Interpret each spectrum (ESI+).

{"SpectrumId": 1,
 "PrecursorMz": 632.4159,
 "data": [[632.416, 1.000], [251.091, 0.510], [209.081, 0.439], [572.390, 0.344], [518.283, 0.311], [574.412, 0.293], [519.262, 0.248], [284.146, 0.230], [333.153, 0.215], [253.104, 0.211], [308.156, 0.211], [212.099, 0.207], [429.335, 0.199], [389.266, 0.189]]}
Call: Ion formula probably C36H58NO8+. This scan alone may not settle the call. tR 9.0 min.

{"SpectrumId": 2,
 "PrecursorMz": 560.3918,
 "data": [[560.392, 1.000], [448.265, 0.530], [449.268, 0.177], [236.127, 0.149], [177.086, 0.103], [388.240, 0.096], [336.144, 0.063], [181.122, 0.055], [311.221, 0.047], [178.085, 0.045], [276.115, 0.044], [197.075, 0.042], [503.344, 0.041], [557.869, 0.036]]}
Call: Ion formula probably C31H55NNaO6+. This scan alone may not settle the call. (p = 0.78). tR 9.1 min.
Fragment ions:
m/z 178.085 C10H12NO2+
m/z 181.122 C11H17O2+
m/z 236.127 C11H19NNaO3+
m/z 311.221 C18H31O4+
m/z 448.265 C23H39NNaO6+
m/z 560.392 C31H55NNaO6+ (precursor)

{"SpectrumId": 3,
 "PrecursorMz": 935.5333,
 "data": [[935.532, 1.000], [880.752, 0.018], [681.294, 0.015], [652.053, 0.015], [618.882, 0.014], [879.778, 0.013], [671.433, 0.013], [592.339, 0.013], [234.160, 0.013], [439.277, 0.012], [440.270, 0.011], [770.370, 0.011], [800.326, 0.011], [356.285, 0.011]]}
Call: Ion formula probably C48H80NaO16+. Another ion of the same compound would help confirm this. tR 8.7 min.

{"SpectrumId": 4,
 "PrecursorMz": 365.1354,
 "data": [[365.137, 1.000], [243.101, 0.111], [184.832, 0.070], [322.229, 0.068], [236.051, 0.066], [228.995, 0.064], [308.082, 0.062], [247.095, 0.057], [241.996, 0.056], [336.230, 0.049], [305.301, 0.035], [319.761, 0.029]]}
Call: Ion formula probably C20H22NaO5+. tR 6.8 min.

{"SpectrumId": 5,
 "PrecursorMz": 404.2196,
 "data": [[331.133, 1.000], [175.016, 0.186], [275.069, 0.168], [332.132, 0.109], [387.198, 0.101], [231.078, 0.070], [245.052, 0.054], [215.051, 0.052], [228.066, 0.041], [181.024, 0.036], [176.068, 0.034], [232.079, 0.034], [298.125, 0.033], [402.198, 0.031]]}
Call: Likely metal adduct ion. (p = 0.57). tR 5.7 min.

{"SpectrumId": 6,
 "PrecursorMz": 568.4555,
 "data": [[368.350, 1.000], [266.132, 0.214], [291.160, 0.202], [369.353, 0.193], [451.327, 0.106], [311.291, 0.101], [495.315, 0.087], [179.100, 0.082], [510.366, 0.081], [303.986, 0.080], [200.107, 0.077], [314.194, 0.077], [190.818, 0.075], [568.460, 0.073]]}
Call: Ion formula probably C33H62NO6+. This scan alone may not settle the call. tR 8.2 min.

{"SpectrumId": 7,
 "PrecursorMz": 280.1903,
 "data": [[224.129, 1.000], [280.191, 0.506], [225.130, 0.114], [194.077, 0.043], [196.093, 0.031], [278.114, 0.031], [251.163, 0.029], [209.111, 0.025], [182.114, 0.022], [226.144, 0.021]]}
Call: Likely formula C16H25NO3 ([M+H]+, ion C16H26NO3+). This scan alone may not settle the call. (p = 0.72). tR 6.5 min.
Fragment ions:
m/z 224.129 C12H18NO3+ loss of C4H8
m/z 280.191 C16H26NO3+ (precursor)

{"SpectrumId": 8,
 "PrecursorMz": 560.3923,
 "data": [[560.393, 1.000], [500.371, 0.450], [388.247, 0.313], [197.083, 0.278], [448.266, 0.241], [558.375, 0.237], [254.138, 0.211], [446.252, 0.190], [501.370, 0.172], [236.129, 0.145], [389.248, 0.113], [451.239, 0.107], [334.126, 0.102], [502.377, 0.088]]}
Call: Likely formula C31H55NO6 ([M+Na]+, ion C31H55NNaO6+). This scan alone may not settle the call. (p = 0.75). tR 9.2 min.
Fragment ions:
m/z 197.083 C13H11NO+•
m/z 254.138 C13H20NO4+
m/z 334.126 C15H21NNaO6+
m/z 388.247 C21H35NNaO4+
m/z 446.252 C23H37NNaO6+
m/z 448.266 C23H39NNaO6+
m/z 500.371 C29H51NNaO4+ loss of C2H4O2
m/z 560.393 C31H55NNaO6+ (precursor)

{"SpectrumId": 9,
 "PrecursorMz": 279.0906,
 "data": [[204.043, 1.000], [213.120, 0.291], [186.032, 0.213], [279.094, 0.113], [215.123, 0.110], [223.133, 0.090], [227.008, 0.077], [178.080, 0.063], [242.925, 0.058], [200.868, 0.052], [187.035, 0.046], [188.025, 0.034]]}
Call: Ion formula probably C12H15N4O2S+. Much of the strong signal is not assigned to this ion. tR 2.3 min.

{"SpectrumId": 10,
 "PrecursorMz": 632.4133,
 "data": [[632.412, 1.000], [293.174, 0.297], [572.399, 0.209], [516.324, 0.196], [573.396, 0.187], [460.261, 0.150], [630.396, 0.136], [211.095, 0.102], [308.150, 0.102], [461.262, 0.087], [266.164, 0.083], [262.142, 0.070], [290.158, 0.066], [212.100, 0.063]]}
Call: Ion formula probably C36H58NO8+. This scan alone may not settle the call. tR 9.0 min.

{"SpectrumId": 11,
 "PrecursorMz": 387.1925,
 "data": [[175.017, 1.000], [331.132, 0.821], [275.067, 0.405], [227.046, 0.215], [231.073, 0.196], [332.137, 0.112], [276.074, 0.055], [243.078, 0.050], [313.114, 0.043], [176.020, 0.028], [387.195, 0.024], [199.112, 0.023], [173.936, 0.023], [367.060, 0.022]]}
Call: Ion formula probably C19H32O6P+. (p = 0.66). tR 5.7 min.
Fragment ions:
m/z 227.046 C10H12O4P+
m/z 243.078 C11H16O4P+
m/z 275.067 C11H16O6P+
m/z 331.132 C15H24O6P+ loss of C4H8
m/z 387.195 C19H32O6P+ (precursor)
Candidates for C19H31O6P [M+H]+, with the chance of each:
18% CC(C)(C)c1ccc(OP2(=O)OCC(CO)(CO)CO2)c(C(C)(C)C)c1 (in silico)
82% none of these

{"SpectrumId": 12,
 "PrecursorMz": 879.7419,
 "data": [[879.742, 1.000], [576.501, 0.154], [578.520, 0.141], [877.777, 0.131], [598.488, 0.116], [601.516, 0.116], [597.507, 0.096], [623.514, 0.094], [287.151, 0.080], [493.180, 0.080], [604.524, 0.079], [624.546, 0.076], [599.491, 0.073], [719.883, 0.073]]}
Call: Ion formula probably C57H99O6+. This scan alone may not settle the call. tR 9.0 min.

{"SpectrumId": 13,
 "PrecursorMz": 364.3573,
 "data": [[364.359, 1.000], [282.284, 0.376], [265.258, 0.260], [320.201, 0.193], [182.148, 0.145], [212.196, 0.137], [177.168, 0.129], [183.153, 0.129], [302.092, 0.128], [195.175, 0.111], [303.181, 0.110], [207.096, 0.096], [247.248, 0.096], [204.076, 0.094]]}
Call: Ion formula probably C24H46NO+. This scan alone may not settle the call. Much of the strong signal is not assigned to this ion. tR 9.2 min.

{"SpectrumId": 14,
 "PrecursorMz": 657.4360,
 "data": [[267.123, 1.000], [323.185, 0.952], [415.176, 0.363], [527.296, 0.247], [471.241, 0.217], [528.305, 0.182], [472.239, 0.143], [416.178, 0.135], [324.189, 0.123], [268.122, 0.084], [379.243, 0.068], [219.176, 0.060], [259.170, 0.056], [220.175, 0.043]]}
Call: Tentatively CC(C)(C)c1cc(CCC(=O)OCC(CO)(CO)COC(=O)CCc2cc(C(C)(C)C)c(O)c(C(C)(C)C)c2)cc(C(C)(C)C)c1O (C39H60O8, [M+H]+). This scan alone may not settle the call. (p = 0.52). tR 8.2 min.
Fragment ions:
m/z 259.170 C17H23O2+
m/z 267.123 C14H19O5+
m/z 323.185 C18H27O5+
m/z 415.176 C23H27O7+
Candidates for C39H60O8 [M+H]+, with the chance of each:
52% CC(C)(C)c1cc(CCC(=O)OCC(CO)(CO)COC(=O)CCc2cc(C(C)(C)C)c(O)c(C(C)(C)C)c2)cc(C(C)(C)C)c1O
48% none of these

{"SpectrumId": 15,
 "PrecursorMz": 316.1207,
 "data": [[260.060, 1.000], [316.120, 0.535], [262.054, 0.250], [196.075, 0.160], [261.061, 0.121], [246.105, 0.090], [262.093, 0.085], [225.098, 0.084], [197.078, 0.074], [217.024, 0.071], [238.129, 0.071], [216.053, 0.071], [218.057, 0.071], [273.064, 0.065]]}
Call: Tentatively Bumetrizole, Cc1cc(-n2nc3ccc(Cl)cc3n2)c(O)c(C(C)(C)C)c1 (C17H18ClN3O, [M+H]+). This scan alone may not settle the call. (p = 0.58). tR 9.0 min.
Fragment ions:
m/z 196.075 C13H10NO+
m/z 246.105 C15H17ClN+ loss of C2H2N2O
m/z 260.060 C13H11ClN3O+ loss of C4H8
m/z 316.120 C17H19ClN3O+ (precursor)
Candidates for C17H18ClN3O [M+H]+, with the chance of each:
58% Bumetrizole, Cc1cc(-n2nc3ccc(Cl)cc3n2)c(O)c(C(C)(C)C)c1
42% none of these

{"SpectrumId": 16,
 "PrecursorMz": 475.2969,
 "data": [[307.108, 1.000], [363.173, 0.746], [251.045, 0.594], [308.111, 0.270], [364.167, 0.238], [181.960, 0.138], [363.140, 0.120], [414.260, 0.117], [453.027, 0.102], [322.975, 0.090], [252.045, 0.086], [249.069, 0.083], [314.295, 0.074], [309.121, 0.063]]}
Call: Likely formula C28H43O4P ([M+H]+, ion C28H44O4P+). Class: Organic phosphoric acids and derivatives. (p = 0.87). tR 7.8 min.
Fragment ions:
m/z 251.045 C12H12O4P+
m/z 307.108 C16H20O4P+
m/z 363.173 C20H28O4P+
Candidates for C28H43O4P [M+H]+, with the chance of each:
30% bis(2,4-ditert-butylphenyl) hydrogen phosphate, CC(C)(C)c1ccc(OP(=O)(O)Oc2ccc(C(C)(C)C)cc2C(C)(C)C)c(C(C)(C)C)c1
7% bis(2,6-ditert-butylphenyl) hydrogen phosphate, CC(C)(C)c1cccc(C(C)(C)C)c1OP(=O)(O)Oc1c(C(C)(C)C)cccc1C(C)(C)C
4% CC(C)(C)CC(C)(C)c1ccc(OP(=O)(O)Oc2ccc(C(C)(C)CC(C)(C)C)cc2)cc1
3% bis(3,5-ditert-butylphenyl) hydrogen phosphate, CC(C)(C)c1cc(OP(=O)(O)Oc2cc(C(C)(C)C)cc(C(C)(C)C)c2)cc(C(C)(C)C)c1
56% none of these

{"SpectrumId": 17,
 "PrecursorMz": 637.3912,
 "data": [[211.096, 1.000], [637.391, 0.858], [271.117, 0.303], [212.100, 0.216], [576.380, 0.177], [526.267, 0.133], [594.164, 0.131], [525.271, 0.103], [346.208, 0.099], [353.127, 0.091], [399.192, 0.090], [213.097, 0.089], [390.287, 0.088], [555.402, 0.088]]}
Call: Ion formula probably C35H57O10+. This scan alone may not settle the call. (p = 0.78). tR 8.9 min.
Fragment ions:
m/z 211.096 C11H15O4+
m/z 213.097 C7H17O7+
m/z 271.117 C13H19O6+
m/z 525.271 C27H41O10+
m/z 637.391 C35H57O10+ (precursor)

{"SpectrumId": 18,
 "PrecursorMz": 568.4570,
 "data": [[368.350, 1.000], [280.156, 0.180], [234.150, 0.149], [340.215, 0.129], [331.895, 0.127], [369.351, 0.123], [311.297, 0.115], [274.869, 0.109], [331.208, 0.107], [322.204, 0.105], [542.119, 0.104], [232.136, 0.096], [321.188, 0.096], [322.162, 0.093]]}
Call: Ion formula probably C33H62NO6+. This scan alone may not settle the call. tR 8.3 min.

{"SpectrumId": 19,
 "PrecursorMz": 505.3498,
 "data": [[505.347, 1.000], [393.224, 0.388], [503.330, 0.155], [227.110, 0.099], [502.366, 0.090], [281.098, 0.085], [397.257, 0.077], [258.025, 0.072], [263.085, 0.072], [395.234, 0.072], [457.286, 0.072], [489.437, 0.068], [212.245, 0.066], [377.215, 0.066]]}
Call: Ion formula probably C28H50NaO6+. This scan alone may not settle the call. tR 9.0 min.

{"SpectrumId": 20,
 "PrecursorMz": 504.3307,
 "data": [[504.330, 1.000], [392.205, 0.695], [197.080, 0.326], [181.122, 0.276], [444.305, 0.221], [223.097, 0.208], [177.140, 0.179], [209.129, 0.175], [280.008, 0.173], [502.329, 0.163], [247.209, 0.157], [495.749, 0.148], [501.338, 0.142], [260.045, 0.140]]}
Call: Ion formula probably C29H46NO6+. tR 8.3 min.

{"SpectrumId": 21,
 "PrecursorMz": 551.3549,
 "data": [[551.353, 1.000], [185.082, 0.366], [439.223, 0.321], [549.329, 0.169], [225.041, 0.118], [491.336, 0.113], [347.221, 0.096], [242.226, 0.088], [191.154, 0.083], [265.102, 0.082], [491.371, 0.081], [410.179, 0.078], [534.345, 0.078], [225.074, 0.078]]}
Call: Ion formula probably C29H52NaO8+. This scan alone may not settle the call. tR 8.9 min.

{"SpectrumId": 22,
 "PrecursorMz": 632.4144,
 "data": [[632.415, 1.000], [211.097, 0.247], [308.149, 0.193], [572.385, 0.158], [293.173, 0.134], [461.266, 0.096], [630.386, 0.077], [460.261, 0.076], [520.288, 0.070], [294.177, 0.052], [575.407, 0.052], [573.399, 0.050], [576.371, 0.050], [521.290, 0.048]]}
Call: Ion formula probably C36H58NO8+. This scan alone may not settle the call. tR 9.0 min.

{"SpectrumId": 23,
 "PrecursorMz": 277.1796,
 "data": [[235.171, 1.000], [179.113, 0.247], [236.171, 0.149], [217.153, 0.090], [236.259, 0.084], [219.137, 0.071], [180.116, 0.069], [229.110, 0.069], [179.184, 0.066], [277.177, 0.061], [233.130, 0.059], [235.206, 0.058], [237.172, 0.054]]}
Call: The ion is C17H25O3+. This scan alone may not settle the call. tR 6.8 min.

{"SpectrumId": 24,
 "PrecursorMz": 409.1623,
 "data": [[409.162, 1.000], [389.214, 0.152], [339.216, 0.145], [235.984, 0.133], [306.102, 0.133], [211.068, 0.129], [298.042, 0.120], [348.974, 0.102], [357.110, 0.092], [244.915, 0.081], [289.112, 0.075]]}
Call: Ion formula probably C22H26NaO6+. This scan alone may not settle the call. tR 5.3 min.

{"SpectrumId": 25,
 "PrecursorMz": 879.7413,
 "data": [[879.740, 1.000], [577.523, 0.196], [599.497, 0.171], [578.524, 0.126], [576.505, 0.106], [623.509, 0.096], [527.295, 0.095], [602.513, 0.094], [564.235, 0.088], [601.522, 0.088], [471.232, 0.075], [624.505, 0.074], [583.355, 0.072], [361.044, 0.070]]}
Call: Ion formula probably C57H99O6+. tR 9.1 min.

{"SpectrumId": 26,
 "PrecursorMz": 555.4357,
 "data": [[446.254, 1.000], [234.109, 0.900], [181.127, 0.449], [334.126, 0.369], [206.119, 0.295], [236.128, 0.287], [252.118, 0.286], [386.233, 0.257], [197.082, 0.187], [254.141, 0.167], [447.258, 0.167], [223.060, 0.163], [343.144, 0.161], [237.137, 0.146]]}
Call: Ion formula probably C31H59N2O6+. Another ion of the same compound would help confirm this. Much of the strong signal is not assigned to this ion. tR 9.2 min.

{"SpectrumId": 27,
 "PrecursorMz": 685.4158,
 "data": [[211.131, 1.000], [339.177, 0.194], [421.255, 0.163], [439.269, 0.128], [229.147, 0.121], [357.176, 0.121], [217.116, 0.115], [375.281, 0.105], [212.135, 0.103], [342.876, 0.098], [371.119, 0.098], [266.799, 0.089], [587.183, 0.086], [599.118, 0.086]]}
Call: Ion formula probably C36H61O12+. This scan alone may not settle the call. tR 8.0 min.

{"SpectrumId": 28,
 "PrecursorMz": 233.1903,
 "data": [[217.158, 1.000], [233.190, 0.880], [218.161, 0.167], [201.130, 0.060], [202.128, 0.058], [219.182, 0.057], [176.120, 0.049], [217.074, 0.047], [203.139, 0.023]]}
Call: Ion formula probably C16H25O+. (p = 0.61). tR 7.2 min.
Fragment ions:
m/z 217.158 C15H21O+ loss of CH4
m/z 233.190 C16H25O+ (precursor)

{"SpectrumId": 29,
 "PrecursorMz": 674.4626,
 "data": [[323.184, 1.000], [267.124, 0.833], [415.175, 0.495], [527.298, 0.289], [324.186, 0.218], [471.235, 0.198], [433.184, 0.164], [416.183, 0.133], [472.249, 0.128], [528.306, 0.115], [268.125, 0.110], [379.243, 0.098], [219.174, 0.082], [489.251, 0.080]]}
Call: Ion formula probably C39H64NO8+. (p = 0.78). tR 8.2 min.
Fragment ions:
m/z 219.174 C15H23O+
m/z 267.124 C17H17NO2+•
m/z 323.184 C18H27O5+
m/z 416.183 C23H28O7+•
m/z 433.184 C23H29O8+
m/z 528.306 C31H44O7+•

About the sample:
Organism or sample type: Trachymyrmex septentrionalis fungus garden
MS platform: maXis
Method: C18 reversed phase, ESI, maXis Q-TOF
Material: fungus garden
Extract: dichloromethane/methanol
Data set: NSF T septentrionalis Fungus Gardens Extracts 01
